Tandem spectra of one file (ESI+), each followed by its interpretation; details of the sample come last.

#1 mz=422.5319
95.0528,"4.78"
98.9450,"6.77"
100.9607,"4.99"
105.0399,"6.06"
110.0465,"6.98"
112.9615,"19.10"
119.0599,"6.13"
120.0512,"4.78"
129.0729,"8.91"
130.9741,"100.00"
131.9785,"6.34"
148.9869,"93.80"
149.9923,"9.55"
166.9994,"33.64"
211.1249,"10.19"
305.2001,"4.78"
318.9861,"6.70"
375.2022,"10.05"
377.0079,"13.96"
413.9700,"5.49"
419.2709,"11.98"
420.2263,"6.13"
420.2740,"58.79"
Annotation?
Reads as inorganic or metal-containing ion. Estimated probability 0.80. Observed at 288 s.

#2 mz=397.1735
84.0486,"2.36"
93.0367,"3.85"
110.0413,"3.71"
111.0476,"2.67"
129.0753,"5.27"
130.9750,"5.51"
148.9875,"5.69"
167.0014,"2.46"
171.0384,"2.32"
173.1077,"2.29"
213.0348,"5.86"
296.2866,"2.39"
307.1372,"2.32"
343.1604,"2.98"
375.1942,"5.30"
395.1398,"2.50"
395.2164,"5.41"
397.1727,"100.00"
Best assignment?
Ion formula probably C20H26N2NaO5+. A better scan would help confirm this. Observed at 277 s.

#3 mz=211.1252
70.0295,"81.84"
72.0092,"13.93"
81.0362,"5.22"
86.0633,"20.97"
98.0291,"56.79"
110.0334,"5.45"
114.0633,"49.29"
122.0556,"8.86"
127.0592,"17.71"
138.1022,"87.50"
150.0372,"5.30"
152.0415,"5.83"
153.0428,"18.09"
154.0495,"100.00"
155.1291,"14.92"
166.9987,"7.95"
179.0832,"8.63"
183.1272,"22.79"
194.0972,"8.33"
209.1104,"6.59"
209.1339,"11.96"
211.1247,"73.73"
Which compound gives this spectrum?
No annotation. Observed at 283 s.

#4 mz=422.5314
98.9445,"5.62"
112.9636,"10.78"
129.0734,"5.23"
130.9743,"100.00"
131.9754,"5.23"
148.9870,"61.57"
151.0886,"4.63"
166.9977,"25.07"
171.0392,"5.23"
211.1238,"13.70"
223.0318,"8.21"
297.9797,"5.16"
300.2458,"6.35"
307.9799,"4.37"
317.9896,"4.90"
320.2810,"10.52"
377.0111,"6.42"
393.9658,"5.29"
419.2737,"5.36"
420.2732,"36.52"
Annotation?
Reads as inorganic or metal-containing ion. Estimated probability 0.80. Observed at 290 s.

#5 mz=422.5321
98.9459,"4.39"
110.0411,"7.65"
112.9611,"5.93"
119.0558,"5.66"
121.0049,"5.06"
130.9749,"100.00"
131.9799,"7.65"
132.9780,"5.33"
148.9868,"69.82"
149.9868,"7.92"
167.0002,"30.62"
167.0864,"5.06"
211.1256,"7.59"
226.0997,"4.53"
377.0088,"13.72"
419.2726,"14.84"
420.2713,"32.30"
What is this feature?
Reads as inorganic or metal-containing ion. Estimated probability 0.80. Observed at 285 s.

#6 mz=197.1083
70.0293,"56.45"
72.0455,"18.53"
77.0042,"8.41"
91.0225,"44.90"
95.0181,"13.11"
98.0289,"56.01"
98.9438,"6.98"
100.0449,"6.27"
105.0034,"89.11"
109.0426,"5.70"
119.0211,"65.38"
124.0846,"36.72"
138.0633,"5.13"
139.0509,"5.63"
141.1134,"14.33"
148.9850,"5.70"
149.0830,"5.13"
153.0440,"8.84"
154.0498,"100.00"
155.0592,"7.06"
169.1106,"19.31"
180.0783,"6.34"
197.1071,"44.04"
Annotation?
Unassigned. Observed at 283 s.

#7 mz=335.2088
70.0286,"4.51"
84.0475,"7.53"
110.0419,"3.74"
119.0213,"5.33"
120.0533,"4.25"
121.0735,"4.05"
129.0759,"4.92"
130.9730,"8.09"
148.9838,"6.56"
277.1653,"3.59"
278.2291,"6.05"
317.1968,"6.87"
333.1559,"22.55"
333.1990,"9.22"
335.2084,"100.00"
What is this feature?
Precursor loses H2O to 317.1968. Small ions: 70.0286 C3H4NO+. Observed at 262 s.

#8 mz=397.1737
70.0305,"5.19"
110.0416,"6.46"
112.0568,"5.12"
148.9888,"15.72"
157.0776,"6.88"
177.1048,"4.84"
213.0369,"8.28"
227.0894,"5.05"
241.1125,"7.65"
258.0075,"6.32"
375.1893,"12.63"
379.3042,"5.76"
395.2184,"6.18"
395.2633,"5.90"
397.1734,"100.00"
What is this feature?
Ion formula probably C20H26N2NaO5+. A better scan would help confirm this. Observed at 278 s.

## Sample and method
Species named by the depositors: Skin microbe isolates
MS platform: impact HD
Preparation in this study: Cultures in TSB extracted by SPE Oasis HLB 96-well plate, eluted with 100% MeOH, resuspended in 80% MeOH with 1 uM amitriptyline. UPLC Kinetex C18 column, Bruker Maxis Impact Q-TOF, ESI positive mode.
Setting: human skin isolate
Medium: TSB
Extract: SPE HLB, 100% MeOH elution
Material: culture extract of skin isolate
Title: Human Skin Microbiome Isolates
